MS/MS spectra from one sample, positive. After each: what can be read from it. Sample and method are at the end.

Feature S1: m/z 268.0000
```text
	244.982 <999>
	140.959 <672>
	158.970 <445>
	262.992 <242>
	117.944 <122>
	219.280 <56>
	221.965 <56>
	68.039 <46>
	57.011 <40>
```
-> Reads as inorganic or metal-containing ion. (p = 0.80). Elutes at 10.6 min.

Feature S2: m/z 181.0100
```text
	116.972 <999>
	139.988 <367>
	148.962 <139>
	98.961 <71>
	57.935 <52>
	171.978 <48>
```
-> Reads as inorganic or metal-containing ion. (p = 0.80). Elutes at 10.7 min.

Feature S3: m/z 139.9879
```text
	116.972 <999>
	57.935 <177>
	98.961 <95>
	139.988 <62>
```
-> Reads as inorganic or metal-containing ion. (p = 0.80). Elutes at 10.7 min.

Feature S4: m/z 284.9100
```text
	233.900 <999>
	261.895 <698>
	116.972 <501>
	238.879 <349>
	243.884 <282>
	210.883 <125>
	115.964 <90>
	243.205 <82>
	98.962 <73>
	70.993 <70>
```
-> Reads as inorganic or metal-containing ion. (p = 0.80). Elutes at 10.8 min.

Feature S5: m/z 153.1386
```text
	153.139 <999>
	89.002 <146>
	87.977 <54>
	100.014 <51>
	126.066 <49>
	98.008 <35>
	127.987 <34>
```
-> Best ion formula, uncertain: C9H17N2+. This scan alone may not settle the call. Elutes at 10.8 min.

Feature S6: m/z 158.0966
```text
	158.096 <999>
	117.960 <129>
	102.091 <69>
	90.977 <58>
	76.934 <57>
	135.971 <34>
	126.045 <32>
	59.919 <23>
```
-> Reads as inorganic or metal-containing ion. This scan alone may not settle the call. (p = 0.78). Elutes at 10.9 min.

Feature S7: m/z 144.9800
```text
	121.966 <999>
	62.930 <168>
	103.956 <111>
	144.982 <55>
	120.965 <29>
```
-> Reads as inorganic or metal-containing ion. This scan alone may not settle the call. (p = 0.78). Elutes at 10.9 min.

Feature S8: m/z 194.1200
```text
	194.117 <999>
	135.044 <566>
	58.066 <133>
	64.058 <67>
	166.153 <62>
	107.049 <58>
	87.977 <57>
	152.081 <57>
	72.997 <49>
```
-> Likely formula C11H15NO2 ([M+H]+, ion C11H16NO2+). (p = 0.83). Elutes at 10.9 min.
Assigned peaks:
194.117 = C11H16NO2+ (precursor)
135.044 = C8H7O2+
107.049 = C7H7O+
58.066 = C3H8N+
Chance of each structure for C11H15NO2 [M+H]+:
Butyl 4-aminobenzoate, CCCCOC(=O)c1ccc(N)cc1, p=34%
pentyl pyridine-4-carboxylate, CCCCCOC(=O)c1ccncc1, p=4%
none of these, p=62%

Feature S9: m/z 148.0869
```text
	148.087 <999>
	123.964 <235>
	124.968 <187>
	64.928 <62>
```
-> Ion formula C8H10N3+; adduct and structure open. This scan alone may not settle the call. Elutes at 11.0 min.

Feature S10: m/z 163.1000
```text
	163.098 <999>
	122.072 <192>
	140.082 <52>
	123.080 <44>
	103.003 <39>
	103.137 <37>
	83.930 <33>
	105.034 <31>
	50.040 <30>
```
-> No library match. No confident formula. Small ions: 123.080 C8H11O+, 122.072 C6H8N3+. Elutes at 11.0 min.

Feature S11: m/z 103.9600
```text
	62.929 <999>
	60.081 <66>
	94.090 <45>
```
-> Reads as inorganic or metal-containing ion. This scan alone may not settle the call. (p = 0.78). Elutes at 11.0 min.

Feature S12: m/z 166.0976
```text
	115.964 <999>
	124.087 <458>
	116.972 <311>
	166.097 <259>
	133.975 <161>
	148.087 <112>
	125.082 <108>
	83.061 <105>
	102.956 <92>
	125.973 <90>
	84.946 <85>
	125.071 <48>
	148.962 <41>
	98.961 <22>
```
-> Ion formula C8H12N3O+; adduct and structure open. This scan alone may not settle the call. Some main peaks are unassigned, so the spectrum may be mixed. Elutes at 11.1 min.

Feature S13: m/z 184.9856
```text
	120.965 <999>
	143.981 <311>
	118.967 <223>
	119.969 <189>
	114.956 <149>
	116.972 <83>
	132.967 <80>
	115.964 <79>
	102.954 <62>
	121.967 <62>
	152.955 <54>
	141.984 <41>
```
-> Reads as inorganic or metal-containing ion. (p = 0.80). Elutes at 11.1 min.

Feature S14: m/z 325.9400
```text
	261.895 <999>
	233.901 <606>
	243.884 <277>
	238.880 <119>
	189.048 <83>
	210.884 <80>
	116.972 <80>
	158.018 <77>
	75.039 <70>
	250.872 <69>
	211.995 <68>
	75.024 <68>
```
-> Reads as inorganic or metal-containing ion. (p = 0.80). Elutes at 11.2 min.

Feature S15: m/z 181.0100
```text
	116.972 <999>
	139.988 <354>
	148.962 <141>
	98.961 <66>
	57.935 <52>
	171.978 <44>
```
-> Reads as inorganic or metal-containing ion. (p = 0.80). Elutes at 11.2 min.

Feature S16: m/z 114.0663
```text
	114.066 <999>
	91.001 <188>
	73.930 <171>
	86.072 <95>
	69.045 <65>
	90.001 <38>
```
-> Likely formula C4H7N3O ([M+H]+, ion C4H8N3O+). Elutes at 11.2 min.

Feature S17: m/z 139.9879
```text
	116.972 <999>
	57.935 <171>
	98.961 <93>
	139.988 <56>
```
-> Reads as inorganic or metal-containing ion. This scan alone may not settle the call. (p = 0.78). Elutes at 11.3 min.

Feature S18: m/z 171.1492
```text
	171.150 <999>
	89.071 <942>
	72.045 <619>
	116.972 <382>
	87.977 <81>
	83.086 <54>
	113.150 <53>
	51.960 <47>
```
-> [M+H]+ of C9H18N2O; best candidate, uncertain: 3-Cyclohexyl-1,1-dimethylurea, CN(C)C(=O)NC1CCCCC1. (p = 0.57). Elutes at 11.3 min.
Assigned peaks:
171.150 = C9H19N2O+ (precursor)
89.071 = C3H9N2O+
83.086 = C6H11+
72.045 = C3H6NO+
Chance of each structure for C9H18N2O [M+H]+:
3-Cyclohexyl-1,1-dimethylurea, CN(C)C(=O)NC1CCCCC1, p=57%
none of these, p=43%

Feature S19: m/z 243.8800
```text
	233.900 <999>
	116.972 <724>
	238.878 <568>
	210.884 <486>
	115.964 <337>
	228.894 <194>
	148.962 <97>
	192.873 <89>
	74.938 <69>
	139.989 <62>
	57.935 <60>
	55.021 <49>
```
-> Reads as inorganic or metal-containing ion. (p = 0.80). Elutes at 11.3 min.

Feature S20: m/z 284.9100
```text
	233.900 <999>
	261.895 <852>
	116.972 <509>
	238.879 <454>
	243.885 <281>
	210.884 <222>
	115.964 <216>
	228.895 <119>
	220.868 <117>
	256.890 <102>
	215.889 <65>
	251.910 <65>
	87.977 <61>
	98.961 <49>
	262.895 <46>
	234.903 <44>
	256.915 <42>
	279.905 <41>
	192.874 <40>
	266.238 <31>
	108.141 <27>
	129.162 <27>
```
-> Reads as inorganic or metal-containing ion. (p = 0.80). Elutes at 11.3 min.

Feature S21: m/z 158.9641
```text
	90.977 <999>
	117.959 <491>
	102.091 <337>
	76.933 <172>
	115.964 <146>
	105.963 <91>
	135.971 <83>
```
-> Reads as inorganic or metal-containing ion. (p = 0.80). Elutes at 11.4 min.

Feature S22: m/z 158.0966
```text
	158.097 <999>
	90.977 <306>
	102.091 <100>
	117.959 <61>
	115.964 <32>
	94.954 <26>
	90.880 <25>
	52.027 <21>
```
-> Reads as inorganic or metal-containing ion. This scan alone may not settle the call. (p = 0.78). Elutes at 11.4 min.

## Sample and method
Organism: Mus musculus
Acquired on: Q Exactive
Preparation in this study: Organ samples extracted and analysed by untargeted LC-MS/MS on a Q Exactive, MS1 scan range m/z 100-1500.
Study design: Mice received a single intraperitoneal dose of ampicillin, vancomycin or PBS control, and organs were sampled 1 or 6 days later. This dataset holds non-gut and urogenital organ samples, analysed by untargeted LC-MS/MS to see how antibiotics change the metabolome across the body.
Material: blood
Sex: female
Title: ABX 3D Mouse Plates 22-28
Keywords: 3DMouse
